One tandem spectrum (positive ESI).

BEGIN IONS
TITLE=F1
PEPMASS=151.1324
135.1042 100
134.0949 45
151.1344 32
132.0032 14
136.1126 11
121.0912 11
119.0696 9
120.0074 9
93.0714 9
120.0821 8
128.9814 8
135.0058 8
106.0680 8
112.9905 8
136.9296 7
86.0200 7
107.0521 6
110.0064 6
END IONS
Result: No confident formula. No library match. RT 1.6 min.

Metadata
Organism or sample type: Streptococcus parasanguinis
Mass spectrometer: maXis
Preparation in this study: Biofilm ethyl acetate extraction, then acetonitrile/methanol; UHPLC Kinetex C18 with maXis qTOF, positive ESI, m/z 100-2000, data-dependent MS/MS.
Material: biofilm extract
Project: LCMS data from oral isolates during in vitro metabolism of sugar and lactate
